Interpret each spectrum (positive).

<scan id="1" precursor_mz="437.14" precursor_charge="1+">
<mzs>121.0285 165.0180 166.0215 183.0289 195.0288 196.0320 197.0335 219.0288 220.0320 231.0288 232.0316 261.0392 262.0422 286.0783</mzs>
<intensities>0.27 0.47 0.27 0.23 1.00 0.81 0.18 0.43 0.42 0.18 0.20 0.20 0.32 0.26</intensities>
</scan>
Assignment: Fragments with one fitting formula: 165.0180 C8H5O4+. RT 118 s.

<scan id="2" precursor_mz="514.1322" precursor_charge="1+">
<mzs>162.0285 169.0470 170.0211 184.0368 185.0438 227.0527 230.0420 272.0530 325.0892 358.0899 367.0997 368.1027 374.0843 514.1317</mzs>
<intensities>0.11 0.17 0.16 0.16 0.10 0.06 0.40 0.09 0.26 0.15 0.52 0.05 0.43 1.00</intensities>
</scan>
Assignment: Unassigned. RT 102 s.

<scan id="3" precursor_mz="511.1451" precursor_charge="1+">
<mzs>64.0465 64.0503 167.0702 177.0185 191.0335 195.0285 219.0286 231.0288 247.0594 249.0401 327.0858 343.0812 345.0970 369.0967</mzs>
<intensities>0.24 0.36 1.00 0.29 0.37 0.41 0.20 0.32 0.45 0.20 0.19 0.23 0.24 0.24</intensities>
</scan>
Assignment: No confident match or formula. RT 94 s.

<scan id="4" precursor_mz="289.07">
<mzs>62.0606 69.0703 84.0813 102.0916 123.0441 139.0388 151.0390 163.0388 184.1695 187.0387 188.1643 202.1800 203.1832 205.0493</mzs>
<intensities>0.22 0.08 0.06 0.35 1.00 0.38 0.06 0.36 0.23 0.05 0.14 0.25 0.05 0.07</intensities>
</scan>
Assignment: Fragments with one fitting formula: 139.0388 C7H7O3+, 123.0441 C7H7O2+, 102.0916 C5H12NO+, 84.0813 C5H10N+, 69.0703 C5H9+. RT 94 s.

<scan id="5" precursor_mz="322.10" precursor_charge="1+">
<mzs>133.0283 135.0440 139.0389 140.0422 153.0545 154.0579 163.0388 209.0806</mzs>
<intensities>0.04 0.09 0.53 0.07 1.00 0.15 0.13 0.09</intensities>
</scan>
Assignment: Tentatively 4'-Methyl-epigallocatechin, COc1c(O)cc(C2Oc3cc(O)cc(O)c3CC2O)cc1O (C16H16O7, [M+H]+). Class: Flavonoids. The selected precursor is its M+1 isotope peak. Confidence 0.66. RT 95 s.

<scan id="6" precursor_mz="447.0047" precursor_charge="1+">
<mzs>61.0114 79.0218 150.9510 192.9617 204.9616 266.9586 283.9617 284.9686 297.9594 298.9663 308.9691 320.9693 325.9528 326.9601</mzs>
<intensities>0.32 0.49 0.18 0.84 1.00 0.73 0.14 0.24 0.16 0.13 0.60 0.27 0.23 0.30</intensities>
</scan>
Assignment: Likely inorganic or metal-containing ion. Confidence 0.80. RT 52 s.

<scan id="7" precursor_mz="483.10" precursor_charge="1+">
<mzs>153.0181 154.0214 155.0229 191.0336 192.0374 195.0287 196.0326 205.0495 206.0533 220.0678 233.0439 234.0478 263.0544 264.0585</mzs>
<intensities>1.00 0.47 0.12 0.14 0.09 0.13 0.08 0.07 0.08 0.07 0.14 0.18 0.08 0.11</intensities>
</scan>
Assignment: Fragments with one fitting formula: 153.0181 C7H5O4+. RT 104 s.

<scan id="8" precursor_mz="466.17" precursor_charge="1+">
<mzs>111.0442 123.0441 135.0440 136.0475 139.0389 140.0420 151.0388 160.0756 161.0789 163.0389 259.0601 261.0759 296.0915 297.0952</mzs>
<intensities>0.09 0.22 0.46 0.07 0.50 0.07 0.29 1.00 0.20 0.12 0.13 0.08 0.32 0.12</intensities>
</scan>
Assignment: Fragments with one fitting formula: 160.0756 C10H10NO+, 151.0388 C8H7O3+, 139.0389 C7H7O3+, 123.0441 C7H7O2+, 111.0442 C6H7O2+. RT 58 s.

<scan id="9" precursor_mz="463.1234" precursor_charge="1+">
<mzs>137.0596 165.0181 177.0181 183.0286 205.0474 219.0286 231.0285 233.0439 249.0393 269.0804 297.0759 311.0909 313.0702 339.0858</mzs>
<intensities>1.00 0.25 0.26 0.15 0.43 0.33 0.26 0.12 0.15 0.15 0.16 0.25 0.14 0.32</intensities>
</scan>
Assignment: Fragments with one fitting formula: 165.0181 C8H5O4+. RT 90 s.

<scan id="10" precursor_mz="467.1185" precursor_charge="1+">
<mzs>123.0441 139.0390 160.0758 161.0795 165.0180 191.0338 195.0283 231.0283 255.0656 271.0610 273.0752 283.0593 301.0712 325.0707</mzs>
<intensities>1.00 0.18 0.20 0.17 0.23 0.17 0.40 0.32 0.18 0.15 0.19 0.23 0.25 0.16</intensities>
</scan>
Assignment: Fragments with one fitting formula: 165.0180 C8H5O4+, 139.0390 C7H7O3+, 123.0441 C7H7O2+. RT 64 s.

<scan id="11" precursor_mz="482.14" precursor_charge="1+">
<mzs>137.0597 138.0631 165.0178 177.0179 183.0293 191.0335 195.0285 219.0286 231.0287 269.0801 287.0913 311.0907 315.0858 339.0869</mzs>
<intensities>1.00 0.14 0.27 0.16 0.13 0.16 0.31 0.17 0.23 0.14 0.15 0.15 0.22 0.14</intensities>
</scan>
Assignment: Fragments with one fitting formula: 137.0597 C8H9O2+. RT 90 s.

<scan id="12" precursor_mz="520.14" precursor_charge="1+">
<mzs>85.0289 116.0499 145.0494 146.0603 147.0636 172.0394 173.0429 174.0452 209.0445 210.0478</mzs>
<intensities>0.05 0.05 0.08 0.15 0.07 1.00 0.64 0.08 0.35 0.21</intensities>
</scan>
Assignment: Fragments with one fitting formula: 145.0494 C6H9O4+, 116.0499 C8H6N+, 85.0289 C4H5O2+. RT 115 s.

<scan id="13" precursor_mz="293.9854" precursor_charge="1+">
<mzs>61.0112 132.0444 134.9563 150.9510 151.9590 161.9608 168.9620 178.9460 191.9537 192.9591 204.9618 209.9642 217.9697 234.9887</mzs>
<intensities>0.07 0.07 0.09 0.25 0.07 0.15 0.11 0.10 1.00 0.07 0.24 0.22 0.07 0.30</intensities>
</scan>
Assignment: Likely inorganic or metal-containing ion. Confidence 0.80. RT 69 s.

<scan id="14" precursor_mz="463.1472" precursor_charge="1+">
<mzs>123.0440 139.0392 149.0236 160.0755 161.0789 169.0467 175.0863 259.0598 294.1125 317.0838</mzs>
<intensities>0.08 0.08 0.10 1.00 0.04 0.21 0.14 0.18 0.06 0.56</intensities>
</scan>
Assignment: Fragments with one fitting formula: 160.0755 C10H10NO+, 139.0392 C7H7O3+, 123.0440 C7H7O2+. RT 70 s.

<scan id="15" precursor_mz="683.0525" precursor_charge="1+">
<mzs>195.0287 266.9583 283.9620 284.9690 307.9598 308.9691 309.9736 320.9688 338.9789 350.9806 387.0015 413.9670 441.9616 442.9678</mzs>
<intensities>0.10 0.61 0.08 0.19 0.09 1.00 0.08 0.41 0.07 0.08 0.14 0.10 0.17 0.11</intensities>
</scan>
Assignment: Likely inorganic or metal-containing ion. Confidence 0.80. RT 51 s.

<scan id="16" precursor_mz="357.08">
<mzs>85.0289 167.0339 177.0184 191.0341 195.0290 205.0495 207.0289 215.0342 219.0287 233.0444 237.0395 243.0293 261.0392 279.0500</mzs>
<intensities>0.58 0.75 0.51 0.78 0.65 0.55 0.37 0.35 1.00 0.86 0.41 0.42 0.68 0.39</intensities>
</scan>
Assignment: Fragments with one fitting formula: 85.0289 C4H5O2+. RT 79 s.

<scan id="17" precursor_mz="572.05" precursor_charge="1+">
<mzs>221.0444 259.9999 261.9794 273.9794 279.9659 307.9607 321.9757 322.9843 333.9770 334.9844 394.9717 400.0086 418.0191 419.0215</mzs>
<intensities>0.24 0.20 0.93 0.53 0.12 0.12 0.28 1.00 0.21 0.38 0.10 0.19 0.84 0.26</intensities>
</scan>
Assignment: Likely inorganic or metal-containing ion. Confidence 0.80. RT 115 s.

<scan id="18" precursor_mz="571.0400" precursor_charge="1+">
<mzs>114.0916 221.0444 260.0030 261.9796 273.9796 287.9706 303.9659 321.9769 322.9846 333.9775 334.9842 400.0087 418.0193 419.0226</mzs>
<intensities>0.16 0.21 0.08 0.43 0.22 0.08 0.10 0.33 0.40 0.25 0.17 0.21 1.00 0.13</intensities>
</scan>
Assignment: Likely inorganic or metal-containing ion. Confidence 0.80. RT 115 s.

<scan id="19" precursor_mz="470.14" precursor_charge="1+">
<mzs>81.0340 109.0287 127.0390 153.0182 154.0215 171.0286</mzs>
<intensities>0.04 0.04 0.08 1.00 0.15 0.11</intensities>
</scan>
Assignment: Fragments with one fitting formula: 127.0390 C6H7O3+. RT 80 s.

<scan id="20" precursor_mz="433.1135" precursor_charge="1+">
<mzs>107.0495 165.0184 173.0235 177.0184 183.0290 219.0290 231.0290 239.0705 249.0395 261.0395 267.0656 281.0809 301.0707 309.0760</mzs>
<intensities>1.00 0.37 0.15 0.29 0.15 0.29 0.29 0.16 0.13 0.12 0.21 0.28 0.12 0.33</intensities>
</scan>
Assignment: Fragments with one fitting formula: 107.0495 C7H7O+. RT 76 s.

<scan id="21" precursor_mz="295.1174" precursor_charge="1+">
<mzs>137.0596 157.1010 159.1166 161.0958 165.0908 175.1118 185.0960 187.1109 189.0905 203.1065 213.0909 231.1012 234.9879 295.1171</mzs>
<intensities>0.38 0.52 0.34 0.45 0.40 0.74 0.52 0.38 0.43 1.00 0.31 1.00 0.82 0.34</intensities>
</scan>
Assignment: Fragments with one fitting formula: 161.0958 C11H13O+, 159.1166 C12H15+, 157.1010 C12H13+. RT 102 s.

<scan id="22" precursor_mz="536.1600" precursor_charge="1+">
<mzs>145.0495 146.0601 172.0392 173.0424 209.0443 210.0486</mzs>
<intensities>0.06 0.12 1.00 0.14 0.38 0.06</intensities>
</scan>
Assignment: Ion C24H27N2O12+, likely [M+NH4]+ of C24H23NO12; structure open. The selected precursor is its M+1 isotope peak. Confidence 0.80. RT 115 s.

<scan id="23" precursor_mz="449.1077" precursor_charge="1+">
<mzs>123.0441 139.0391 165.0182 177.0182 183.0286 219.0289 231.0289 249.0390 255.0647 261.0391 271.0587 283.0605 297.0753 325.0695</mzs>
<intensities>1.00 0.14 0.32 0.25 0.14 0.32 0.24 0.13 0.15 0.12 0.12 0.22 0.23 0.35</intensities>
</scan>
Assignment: Fragments with one fitting formula: 139.0391 C7H7O3+, 123.0441 C7H7O2+. RT 64 s.

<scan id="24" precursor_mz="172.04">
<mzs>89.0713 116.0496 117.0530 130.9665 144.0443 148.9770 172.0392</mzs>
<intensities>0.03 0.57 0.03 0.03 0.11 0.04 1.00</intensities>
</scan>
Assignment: Fragments with one fitting formula: 116.0496 C8H6N+. RT 114 s.

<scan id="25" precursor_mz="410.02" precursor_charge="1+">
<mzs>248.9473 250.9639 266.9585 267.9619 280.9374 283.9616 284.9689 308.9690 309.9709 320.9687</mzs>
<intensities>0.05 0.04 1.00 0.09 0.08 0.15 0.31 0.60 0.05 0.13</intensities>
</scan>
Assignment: Likely inorganic or metal-containing ion. Confidence 0.80. RT 51 s.

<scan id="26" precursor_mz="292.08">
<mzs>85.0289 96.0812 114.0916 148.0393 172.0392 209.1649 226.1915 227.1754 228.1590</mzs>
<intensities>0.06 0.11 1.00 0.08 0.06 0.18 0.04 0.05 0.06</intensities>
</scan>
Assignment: Fragments with one fitting formula: 114.0916 C6H12NO+, 96.0812 C6H10N+, 85.0289 C4H5O2+. RT 114 s.

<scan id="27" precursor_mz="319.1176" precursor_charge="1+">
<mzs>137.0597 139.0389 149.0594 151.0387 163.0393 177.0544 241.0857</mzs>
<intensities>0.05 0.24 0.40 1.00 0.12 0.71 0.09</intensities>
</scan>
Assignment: Fragments with one fitting formula: 151.0387 C8H7O3+, 139.0389 C7H7O3+. RT 107 s.

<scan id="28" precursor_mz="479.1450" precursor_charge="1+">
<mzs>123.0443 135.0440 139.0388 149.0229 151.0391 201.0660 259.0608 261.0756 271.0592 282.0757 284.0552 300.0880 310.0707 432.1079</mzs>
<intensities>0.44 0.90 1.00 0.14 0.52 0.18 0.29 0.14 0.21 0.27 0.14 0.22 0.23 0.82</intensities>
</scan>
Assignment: Fragments with one fitting formula: 139.0388 C7H7O3+, 123.0443 C7H7O2+. RT 59 s.

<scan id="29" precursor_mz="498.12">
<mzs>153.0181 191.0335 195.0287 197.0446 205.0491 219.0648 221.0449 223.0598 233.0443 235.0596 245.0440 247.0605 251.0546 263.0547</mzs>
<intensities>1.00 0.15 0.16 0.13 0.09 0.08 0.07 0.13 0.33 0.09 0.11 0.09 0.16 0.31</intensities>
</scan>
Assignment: Fragments with one fitting formula: 153.0181 C7H5O4+. RT 103 s.

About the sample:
Organism: Euphorbiaceae
MS platform: Q-Exactive Plus
Preparation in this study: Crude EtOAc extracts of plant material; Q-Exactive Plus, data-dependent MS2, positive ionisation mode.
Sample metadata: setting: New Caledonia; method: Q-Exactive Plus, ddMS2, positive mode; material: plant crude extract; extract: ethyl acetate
Project: New Caledonian Euphorbiaceae part1
Keywords: euphorbiaceae, new-caledonia
MassIVE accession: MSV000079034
